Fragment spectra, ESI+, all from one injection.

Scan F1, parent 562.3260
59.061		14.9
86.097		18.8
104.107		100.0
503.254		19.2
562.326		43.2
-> Tentatively the lipid LPC 18:0 (C26H54NO7P, [M+K]+). Confidence 0.56. RT 128 s.
Peak assignments: 86.097 C5H12N+; 104.107 C5H14NO+; 503.254 C23H45KO7P+ (C3H9N lost); 562.326 precursor

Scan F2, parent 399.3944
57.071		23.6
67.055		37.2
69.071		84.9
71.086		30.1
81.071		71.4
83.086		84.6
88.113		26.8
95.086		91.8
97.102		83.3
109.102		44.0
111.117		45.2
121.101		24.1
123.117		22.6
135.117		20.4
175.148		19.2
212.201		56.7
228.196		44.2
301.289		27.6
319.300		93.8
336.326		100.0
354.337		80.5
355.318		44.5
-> Tentative composition C24H51N2O2+. Another ion of the same compound would help confirm this. Confidence 0.61. RT 128 s.
Peak assignments: 57.071 C4H9+; 67.055 C5H7+; 69.071 C5H9+; 71.086 C5H11+; 81.071 C6H9+; 83.086 C6H11+; 88.113 C5H14N+; 95.086 C7H11+; 97.102 C7H13+; 109.102 C8H13+; 111.117 C8H15+; 121.101 C9H13+; 123.117 C9H15+; 135.117 C10H15+; 175.148 C13H19+; 212.201 C13H26NO+; 228.196 C13H26NO2+; 336.326 C22H42NO+ (C2H9NO lost); 354.337 C22H44NO2+ (C2H7N lost)

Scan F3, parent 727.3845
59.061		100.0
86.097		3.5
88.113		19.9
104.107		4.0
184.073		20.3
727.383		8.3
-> Tentative composition C36H61N2O9P2+. Another ion of the same compound would help confirm this. Confidence 0.71. RT 128 s.
Peak assignments: 59.061 C2H7N2+; 88.113 C5H14N+; 727.383 precursor

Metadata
Organism or sample type: Homo sapiens
Sample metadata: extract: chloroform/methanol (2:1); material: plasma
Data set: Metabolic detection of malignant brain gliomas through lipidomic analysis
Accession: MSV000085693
